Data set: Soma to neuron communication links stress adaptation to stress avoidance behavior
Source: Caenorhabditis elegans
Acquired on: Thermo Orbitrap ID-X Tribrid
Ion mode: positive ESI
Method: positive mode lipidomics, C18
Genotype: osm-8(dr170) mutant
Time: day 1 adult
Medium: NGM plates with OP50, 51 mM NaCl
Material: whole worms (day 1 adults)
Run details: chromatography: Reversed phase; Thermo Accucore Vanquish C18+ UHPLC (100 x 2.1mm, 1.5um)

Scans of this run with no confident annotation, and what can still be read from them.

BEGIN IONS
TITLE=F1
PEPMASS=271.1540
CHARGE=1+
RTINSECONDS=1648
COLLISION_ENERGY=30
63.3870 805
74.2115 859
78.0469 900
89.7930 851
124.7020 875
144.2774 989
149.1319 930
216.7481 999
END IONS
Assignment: Tentative composition C14H23O5+. This scan alone may not settle the call. Some main peaks are unassigned, so the spectrum may be mixed. The spectrum may be mixed.

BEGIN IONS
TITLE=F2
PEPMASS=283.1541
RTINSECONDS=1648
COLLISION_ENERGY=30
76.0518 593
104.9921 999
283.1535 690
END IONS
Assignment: Tentative composition C15H23O5+. This ion alone may not settle the call. The spectrum may be mixed.

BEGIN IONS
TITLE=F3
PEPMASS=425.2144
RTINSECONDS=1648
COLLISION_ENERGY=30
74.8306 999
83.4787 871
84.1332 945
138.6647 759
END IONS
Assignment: Tentative composition C20H34NaO8+. This ion alone may not settle the call. Some main peaks are unassigned, so the spectrum may be mixed.

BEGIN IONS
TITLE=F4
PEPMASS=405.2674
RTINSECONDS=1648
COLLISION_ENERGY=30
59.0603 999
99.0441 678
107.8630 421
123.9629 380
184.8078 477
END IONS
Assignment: Tentative composition C20H38NO7+. What was isolated is the M+1 isotope of that ion.

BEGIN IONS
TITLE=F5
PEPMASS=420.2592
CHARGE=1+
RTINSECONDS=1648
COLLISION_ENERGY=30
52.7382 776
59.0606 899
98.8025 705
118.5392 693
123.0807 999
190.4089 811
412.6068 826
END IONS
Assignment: Tentative composition C20H38NO8+. This scan alone may not settle the call. Some main peaks are unassigned, so the spectrum may be mixed.

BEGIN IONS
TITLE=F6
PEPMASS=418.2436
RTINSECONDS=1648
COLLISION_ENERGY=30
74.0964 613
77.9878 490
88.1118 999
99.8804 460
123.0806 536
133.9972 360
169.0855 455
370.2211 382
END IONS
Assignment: Tentative composition C20H36NO8+. This ion alone may not settle the call. The spectrum may be mixed.
Fragment ions: 74.0964 C4H12N+ | 88.1118 C5H14N+ | 123.0806 C8H11O+ | 169.0855 C9H13O3+ | 370.2211 C19H32NO6+ (CH4O2 lost)

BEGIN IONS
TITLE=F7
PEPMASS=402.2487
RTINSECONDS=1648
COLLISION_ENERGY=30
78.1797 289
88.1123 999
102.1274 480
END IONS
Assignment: Tentative composition C20H36NO7+. This scan alone may not settle the call.
Fragment ions: 88.1123 C5H14N+ | 102.1274 C6H16N+

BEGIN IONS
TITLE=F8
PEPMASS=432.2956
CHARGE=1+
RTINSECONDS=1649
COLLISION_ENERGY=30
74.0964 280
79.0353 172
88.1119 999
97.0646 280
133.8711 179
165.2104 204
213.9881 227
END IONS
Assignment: Tentative composition C22H42NO7+. This scan alone may not settle the call. The spectrum may be mixed.
Fragment ions: 74.0964 C4H12N+ | 88.1119 C5H14N+ | 97.0646 C6H9O+

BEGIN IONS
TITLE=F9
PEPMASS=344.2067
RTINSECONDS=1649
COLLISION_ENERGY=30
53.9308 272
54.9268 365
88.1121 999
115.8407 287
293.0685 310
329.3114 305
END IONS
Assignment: Tentative composition C17H30NO6+. This scan alone may not settle the call. Some main peaks are unassigned, so the spectrum may be mixed.

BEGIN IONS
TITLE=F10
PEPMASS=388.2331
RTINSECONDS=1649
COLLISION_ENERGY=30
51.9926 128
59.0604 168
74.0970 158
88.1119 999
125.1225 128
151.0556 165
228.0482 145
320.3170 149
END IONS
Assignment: Tentative composition C19H34NO7+. This ion alone may not settle the call. The spectrum may be mixed.
Fragment ions: 74.0970 C4H12N+ | 88.1119 C5H14N+

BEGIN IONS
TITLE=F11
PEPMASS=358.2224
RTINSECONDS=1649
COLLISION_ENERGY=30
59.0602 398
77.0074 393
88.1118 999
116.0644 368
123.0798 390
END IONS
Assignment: Tentative composition C18H32NO6+. This scan alone may not settle the call. The spectrum may be mixed.
Fragment ions: 88.1118 C5H14N+ | 123.0798 C8H11O+

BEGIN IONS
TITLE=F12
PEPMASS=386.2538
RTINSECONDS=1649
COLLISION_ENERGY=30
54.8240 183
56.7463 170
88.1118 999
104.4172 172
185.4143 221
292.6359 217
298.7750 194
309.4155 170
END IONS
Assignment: Tentative composition C20H36NO6+. This scan alone may not settle the call. Some main peaks are unassigned, so the spectrum may be mixed. The spectrum may be mixed.

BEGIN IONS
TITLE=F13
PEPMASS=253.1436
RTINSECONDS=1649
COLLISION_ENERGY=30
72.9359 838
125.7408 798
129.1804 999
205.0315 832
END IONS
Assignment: Tentative composition C14H21O4+. This ion alone may not settle the call. Some main peaks are unassigned, so the spectrum may be mixed. The spectrum may be mixed.

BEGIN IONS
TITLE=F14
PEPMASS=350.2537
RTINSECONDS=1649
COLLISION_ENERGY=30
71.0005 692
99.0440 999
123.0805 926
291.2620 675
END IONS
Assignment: Tentative composition C17H36NO6+. This scan alone may not settle the call. The spectrum may be mixed.
Fragment ions: 99.0440 C5H7O2+ | 123.0805 C8H11O+

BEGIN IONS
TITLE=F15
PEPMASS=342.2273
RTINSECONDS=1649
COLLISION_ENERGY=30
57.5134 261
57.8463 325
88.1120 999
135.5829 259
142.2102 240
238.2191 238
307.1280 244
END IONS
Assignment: Tentative composition C18H32NO5+. This ion alone may not settle the call. Some main peaks are unassigned, so the spectrum may be mixed. The spectrum may be mixed.
